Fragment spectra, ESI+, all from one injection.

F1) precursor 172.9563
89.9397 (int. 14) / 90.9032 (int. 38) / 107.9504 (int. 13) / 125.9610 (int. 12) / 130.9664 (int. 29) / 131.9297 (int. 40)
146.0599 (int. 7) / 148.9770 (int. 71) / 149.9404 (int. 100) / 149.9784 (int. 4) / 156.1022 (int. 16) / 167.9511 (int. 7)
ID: Likely inorganic or metal-containing ion. It comes off at 143 s.

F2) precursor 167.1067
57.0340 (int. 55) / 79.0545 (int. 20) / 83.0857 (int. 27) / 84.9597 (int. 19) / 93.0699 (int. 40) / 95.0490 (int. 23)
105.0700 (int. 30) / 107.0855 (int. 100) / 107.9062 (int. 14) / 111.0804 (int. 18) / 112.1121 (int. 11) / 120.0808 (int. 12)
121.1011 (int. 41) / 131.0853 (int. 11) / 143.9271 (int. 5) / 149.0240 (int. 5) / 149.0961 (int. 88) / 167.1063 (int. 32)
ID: Mass differences fit H2O to 149.0961, 2 H2O to 131.0853, CH2O2 to 121.1011, C2H4O2 to 107.0855. Fragments with one fitting formula: 149.0961 C10H13O+, 121.1011 C9H13+, 120.0808 C8H10N+, 111.0804 C7H11O+, 107.0855 C8H11+, 105.0700 C8H9+, 95.0490 C6H7O+, 93.0699 C7H9+, 83.0857 C6H11+, 79.0545 C6H7+, 57.0340 C3H5O+. It comes off at 149 s.

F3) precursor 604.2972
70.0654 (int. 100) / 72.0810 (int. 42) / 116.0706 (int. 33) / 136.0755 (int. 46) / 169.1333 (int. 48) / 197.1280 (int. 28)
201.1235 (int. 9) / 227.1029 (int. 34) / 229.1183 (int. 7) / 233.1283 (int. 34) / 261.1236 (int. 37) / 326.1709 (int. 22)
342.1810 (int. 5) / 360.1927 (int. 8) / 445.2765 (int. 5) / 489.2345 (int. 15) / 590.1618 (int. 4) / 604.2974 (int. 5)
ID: Likely beta-casochemotide-1, CC(C)C(NC(=O)C1CCCN1C(=O)C(N)Cc1ccc(O)cc1)C(=O)NC(CCC(=O)O)C(=O)N1CCCC1C(=O)O or a close isomer (C29H41N5O9, [M+H]+). It comes off at 151 s.
Ranked candidates for C29H41N5O9 [M+H]+: beta-casochemotide-1, CC(C)C(NC(=O)C1CCCN1C(=O)C(N)Cc1ccc(O)cc1)C(=O)NC(CCC(=O)O)C(=O)N1CCCC1C(=O)O: 0.76; other: 0.24
Peak assignments: 70.0654 = C4H8N+; 72.0810 = C4H10N+; 116.0706 = C5H10NO2+; 136.0755 = C8H10NO+; 169.1333 = C9H17N2O+; 197.1280 = C10H17N2O2+; 201.1235 = C9H17N2O3+; 227.1029 = C10H15N2O4+; 229.1183 = C10H17N2O4+; 233.1283 = C13H17N2O2+; 261.1236 = C14H17N2O3+; 326.1709 = C15H24N3O5+; 342.1810 = C19H24N3O3+; 360.1927 = C19H26N3O4+; 489.2345 = C24H33N4O7+; 604.2974 = C29H42N5O9+ precursor

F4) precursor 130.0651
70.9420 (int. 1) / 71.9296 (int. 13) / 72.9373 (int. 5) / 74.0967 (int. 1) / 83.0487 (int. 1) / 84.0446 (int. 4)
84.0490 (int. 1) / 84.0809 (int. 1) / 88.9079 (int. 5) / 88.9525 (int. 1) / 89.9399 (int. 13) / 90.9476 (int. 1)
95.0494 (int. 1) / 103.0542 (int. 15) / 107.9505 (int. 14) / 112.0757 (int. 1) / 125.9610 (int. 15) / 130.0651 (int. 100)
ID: Tentative composition C9H8N+. It comes off at 155 s.

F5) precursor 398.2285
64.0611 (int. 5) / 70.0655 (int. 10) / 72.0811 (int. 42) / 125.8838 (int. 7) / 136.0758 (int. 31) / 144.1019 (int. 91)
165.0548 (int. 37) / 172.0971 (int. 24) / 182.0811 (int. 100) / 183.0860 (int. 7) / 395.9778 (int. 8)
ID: Formula candidates: C19H32N3O6+ 0.84. The first would be C19H31N3O6 as [M+H]+. If C19H32N3O6+: fragment formulas: 182.0811 C9H12NO3+, 172.0971 C8H14NO3+, 165.0548 C9H9O3+, 144.1019 C7H14NO2+, 136.0758 C8H10NO+, 72.0811 C4H10N+, 70.0655 C4H8N+. It comes off at 156 s.

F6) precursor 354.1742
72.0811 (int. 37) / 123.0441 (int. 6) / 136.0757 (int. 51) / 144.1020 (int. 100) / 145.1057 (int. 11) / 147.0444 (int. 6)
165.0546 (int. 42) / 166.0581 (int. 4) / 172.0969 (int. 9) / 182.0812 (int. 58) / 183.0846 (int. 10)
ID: Likely formula C17H24N2O6 ([M+H]+, ion C17H25N2O6+). What was isolated is the M+1 isotope of that ion. It comes off at 157 s.

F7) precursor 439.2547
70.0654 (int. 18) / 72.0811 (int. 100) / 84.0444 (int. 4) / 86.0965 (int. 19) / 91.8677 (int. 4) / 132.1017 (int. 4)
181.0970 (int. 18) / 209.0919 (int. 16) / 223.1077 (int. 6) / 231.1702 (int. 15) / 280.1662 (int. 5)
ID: Tentative composition C21H35N4O6+. This ion alone may not settle the call. It comes off at 157 s.
Peak assignments: 70.0654 = C4H8N+; 72.0811 = C4H10N+; 84.0444 = C4H6NO+; 86.0965 = C5H12N+; 132.1017 = C6H14NO2+; 181.0970 = C9H13N2O2+; 209.0919 = C10H13N2O3+; 223.1077 = C11H15N2O3+; 231.1702 = C11H23N2O3+; 280.1662 = C14H22N3O3+

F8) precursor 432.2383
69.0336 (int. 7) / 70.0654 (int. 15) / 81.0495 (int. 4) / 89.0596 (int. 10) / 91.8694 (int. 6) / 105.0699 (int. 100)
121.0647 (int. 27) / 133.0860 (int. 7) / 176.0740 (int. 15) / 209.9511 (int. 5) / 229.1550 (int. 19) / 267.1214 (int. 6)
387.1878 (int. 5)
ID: Likely formula C24H30O6 ([M+NH4]+, ion C24H34NO6+). It comes off at 161 s.
Ranked candidates for C24H30O6 [M+NH4]+: Cc1ccc(C2OC3COC(c4ccc(C(C)C)cc4)OC3C(C(O)CO)O2)cc1 (in silico): 0.11; other: 0.89
Peak assignments: 69.0336 = C4H5O+; 105.0699 = C8H9+; 121.0647 = C8H9O+

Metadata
Source: Pseudomonas psychrophila
Acquired on: Q Exactive
Preparation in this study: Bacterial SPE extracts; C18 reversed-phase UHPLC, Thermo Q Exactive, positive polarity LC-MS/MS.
Sample metadata: dose: 3 mM; method: C18 RP, positive, Q Exactive; treatment: 3 mM iron added
Study: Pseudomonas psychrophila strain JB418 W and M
